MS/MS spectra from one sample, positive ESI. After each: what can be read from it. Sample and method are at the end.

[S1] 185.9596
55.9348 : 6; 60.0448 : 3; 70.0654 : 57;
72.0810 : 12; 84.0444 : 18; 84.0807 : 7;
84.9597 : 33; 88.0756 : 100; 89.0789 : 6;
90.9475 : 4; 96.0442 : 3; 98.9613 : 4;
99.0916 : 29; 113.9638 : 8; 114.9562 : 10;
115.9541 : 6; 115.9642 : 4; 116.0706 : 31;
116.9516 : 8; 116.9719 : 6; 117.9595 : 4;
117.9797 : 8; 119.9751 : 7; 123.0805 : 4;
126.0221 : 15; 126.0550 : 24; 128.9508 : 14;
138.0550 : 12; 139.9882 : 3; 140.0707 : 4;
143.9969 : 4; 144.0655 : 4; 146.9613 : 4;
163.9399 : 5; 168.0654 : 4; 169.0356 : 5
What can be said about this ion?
No confident match or formula. It comes off at 0.3 min.

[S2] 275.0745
50.9611 : 3; 53.9310 : 3; 60.0812 : 4;
68.9647 : 4; 72.0810 : 9 [C4H10N+]; 84.0808 : 6 [C5H10N+];
85.0284 : 25 [C4H5O2+]; 86.0965 : 26; 118.0863 : 7;
131.0818 : 17; 136.0757 : 6 [C8H10NO+]; 143.1180 : 54;
149.9610 : 4; 159.0277 : 100 [C5H4N4NaO+]; 159.0765 : 9 [C6H11N2O3+];
171.1129 : 8; 194.9390 : 4; 205.1184 : 5;
224.9274 : 5; 233.0267 : 12; 239.7523 : 4;
253.8806 : 5; 275.0743 : 10 [C10H12N4NaO4+ precursor]
Annotation?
[M+Na]+ of C10H12N4O4, probably Deoxyinosine, O=c1[nH]cnc2c1ncn2C1CC(O)C(CO)O1. Confidence 0.71. It comes off at 0.4 min.
Chance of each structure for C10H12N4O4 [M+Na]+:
- Deoxyinosine, O=c1[nH]cnc2c1ncn2C1CC(O)C(CO)O1: 0.71
- not listed: 0.29

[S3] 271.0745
70.0654 : 75 [C4H8N+]; 72.0811 : 13 [C4H10N+]; 84.9598 : 15;
86.0966 : 10 [C5H12N+]; 91.0181 : 6; 92.9376 : 5;
127.0866 : 100 [C6H11N2O+]; 134.0605 : 13 [C8H8NO+]; 138.0499 : 6;
142.8398 : 7; 150.0550 : 16 [C8H8NO2+]; 152.0706 : 76 [C8H10NO2+];
155.0815 : 43 [C7H11N2O2+]; 156.0851 : 6; 170.9928 : 6;
174.9001 : 16; 176.0945 : 12 [C10H12N2O+•]; 215.1385 : 15;
219.0765 : 12 [C11H11N2O3+ loss of H4OS]; 227.0855 : 19 [C10H15N2O2S+ loss of CO2]; 230.8900 : 8;
237.0874 : 12 [C11H13N2O4+ loss of H2S]; 248.9005 : 11; 271.0742 : 40 [C11H15N2O4S+ precursor]
Annotation?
Tentative composition C11H15N2O4S+. Confidence 0.77. It comes off at 0.5 min.
Chance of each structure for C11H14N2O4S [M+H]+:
- Cc1ncc(CO)c(C2NC(C(=O)O)CS2)c1O: 0.35
- Cc1ncc(CO)c(C=NC(CS)C(=O)O)c1O (in silico): 0.05
- not listed: 0.60

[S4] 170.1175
55.0547 : 12 [C4H7+]; 67.0545 : 9 [C5H7+]; 69.0338 : 5 [C4H5O+];
69.0701 : 10 [C5H9+]; 71.0494 : 9 [C4H7O+ loss of C5H9NO]; 72.0446 : 7 [C3H6NO+ loss of C6H10O];
72.0810 : 6 [C4H10N+ loss of C5H6O2]; 79.0543 : 8 [C6H7+ loss of C3H9NO2]; 81.0700 : 7 [C6H9+ loss of C3H7NO2];
83.0856 : 18 [C6H11+ loss of C3H5NO2]; 84.9597 : 13; 88.9526 : 48;
89.0709 : 14; 93.0698 : 11 [C7H9+ loss of C2H7NO2]; 97.0648 : 10 [C6H9O+ loss of C3H7NO];
97.1013 : 17 [C7H13+ loss of C2H3NO2]; 100.1120 : 100 [C6H14N+ loss of C3H2O2]; 107.0854 : 27 [C8H11+ loss of CH5NO2];
109.0649 : 8 [C7H9O+ loss of C2H7NO]; 109.1012 : 6 [C8H13+ loss of CH3NO2]; 111.0442 : 8 [C6H7O2+ loss of C3H9N];
111.0806 : 21 [C7H11O+ loss of C2H5NO]; 124.1120 : 10 [C8H14N+ loss of CH2O2]; 125.0599 : 15 [C7H9O2+ loss of C2H7N];
125.0961 : 27 [C8H13O+ loss of CH3NO]; 128.0196 : 6; 130.0170 : 5;
130.9665 : 29; 135.0806 : 10 [C9H11O+ loss of H2O + NH3]; 142.1226 : 6 [C8H16NO+ loss of CO];
142.1466 : 23; 147.0251 : 5; 148.0273 : 6;
148.9770 : 22; 153.0910 : 5 [C9H13O2+ loss of NH3]; 170.1172 : 9 [C9H16NO2+ precursor]
Best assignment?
Likely formula C9H15NO2 ([M+H]+, ion C9H16NO2+). Confidence 0.79. It comes off at 2.5 min.

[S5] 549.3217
85.0648 : 13 [C5H9O+]; 86.0965 : 7 [C5H12N+]; 95.0855 : 9 [C7H11+];
121.1014 : 8 [C9H13+]; 126.0221 : 96 [C2H8NO3S+]; 145.1013 : 9 [C11H13+];
155.0858 : 6 [C12H11+]; 157.1013 : 14 [C12H13+]; 159.1169 : 13 [C12H15+];
159.1282 : 6; 163.1118 : 7 [C11H15O+]; 169.1010 : 6 [C13H13+];
185.1327 : 6 [C14H17+]; 197.1328 : 15 [C15H17+]; 208.0637 : 18 [C7H14NO4S+];
209.1324 : 17; 211.1483 : 14 [C16H19+]; 220.1979 : 7;
223.1480 : 12; 225.1272 : 6; 227.1425 : 24 [C16H19O+];
235.1479 : 19; 253.1586 : 22; 309.2215 : 7 [C14H33N2O3S+];
317.2260 : 41 [C16H33N2O2S+]; 318.2293 : 11; 321.6932 : 6;
335.2365 : 100; 336.2402 : 28; 353.2477 : 17;
378.1726 : 7; 460.2514 : 55 [C26H38NO4S+ loss of H11NO4]; 461.2535 : 19;
478.2619 : 31 [C26H40NO5S+ loss of H9NO3]; 479.2656 : 10; 496.2725 : 14 [C26H42NO6S+ loss of 2 H2O + NH3]
Identity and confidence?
Likely formula C26H45NO8S ([M+NH4]+, ion C26H49N2O8S+). A better scan would help confirm this. Confidence 0.71. It comes off at 3.0 min.

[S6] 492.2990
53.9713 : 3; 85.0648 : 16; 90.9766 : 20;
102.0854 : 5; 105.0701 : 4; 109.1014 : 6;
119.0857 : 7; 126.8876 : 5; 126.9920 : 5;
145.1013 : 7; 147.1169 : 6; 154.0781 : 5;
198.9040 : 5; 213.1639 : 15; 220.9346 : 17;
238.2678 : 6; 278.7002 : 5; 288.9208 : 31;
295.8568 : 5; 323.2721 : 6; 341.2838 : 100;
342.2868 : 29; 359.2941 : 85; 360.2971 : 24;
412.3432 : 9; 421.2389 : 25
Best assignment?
Likely formula C24H42O7S ([M+NH4]+, ion C24H46NO7S+). It comes off at 4.0 min.

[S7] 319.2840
54.9485 : 4; 57.0703 : 25 [C4H9+]; 59.0495 : 12 [C3H7O+];
69.0702 : 7 [C5H9+]; 71.0857 : 35 [C5H11+]; 81.9586 : 4;
85.1012 : 18 [C6H13+]; 89.0597 : 100; 90.9765 : 6;
91.9497 : 5; 107.0703 : 6 [C4H11O3+]; 133.0859 : 16;
151.0966 : 25 [C6H15O4+]; 155.8806 : 5; 184.8890 : 69;
208.9700 : 5; 222.1861 : 5; 252.8760 : 8;
285.2090 : 7
What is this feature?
[M+H]+ of C18H38O4; probably Triethylene Glycol Monododecyl Ether, CCCCCCCCCCCCOCCOCCOCCO or a near isomer. Class: Organooxygen compounds. Confidence 0.73. It comes off at 6.1 min.
Chance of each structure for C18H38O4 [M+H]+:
- Triethylene Glycol Monododecyl Ether, CCCCCCCCCCCCOCCOCCOCCO: 0.73
- not listed: 0.27

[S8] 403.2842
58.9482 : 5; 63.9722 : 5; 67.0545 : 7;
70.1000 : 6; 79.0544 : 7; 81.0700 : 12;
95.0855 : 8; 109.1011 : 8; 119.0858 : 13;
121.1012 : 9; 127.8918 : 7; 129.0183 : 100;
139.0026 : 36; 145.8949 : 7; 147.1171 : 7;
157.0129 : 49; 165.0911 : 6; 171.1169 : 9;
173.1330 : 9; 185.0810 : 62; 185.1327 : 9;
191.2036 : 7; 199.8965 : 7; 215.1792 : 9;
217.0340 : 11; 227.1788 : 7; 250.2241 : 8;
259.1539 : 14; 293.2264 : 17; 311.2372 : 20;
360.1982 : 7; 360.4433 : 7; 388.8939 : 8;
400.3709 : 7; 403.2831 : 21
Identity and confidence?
By mass alone: 173.1330 C13H17+, 171.1169 C13H15+, 165.0911 C10H13O2+, 157.0129 C6H5O5+, 147.1171 C11H15+, 129.0183 C5H5O4+, 121.1012 C9H13+, 119.0858 C9H11+, 109.1011 C8H13+, 95.0855 C7H11+, 81.0700 C6H9+, 79.0544 C6H7+, 67.0545 C5H7+. It comes off at 6.2 min.

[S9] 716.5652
71.9503 : 4; 121.1011 : 4 [C9H13+]; 128.9775 : 4;
136.1257 : 5; 137.1267 : 4; 186.1127 : 4 [C9H16NO3+];
234.7314 : 4; 252.2683 : 15 [C17H34N+]; 264.2682 : 100 [C18H34N+];
265.2718 : 20; 282.2794 : 9 [C18H36NO+]; 379.8304 : 4;
417.0270 : 4; 463.1900 : 4; 699.8439 : 5
What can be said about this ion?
Probably HexCer 34:1;O3, C40H77NO9, as [M+H]+. A better scan would help confirm this. Confidence 0.70. It comes off at 8.0 min.

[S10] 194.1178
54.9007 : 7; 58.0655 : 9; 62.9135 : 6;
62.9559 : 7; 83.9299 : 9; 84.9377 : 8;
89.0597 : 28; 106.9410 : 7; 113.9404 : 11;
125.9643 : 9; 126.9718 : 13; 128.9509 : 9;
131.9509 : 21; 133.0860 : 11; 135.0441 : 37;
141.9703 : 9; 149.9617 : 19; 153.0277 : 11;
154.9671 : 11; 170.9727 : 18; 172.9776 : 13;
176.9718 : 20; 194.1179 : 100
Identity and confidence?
Tentative composition C11H16NO2+. The call may need more than this one scan. It comes off at 9.9 min.

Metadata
Sample origin: Mus sp.
Acquired on: Q Exactive
Sample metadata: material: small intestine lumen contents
Study: Mice GI lumen contents
Repository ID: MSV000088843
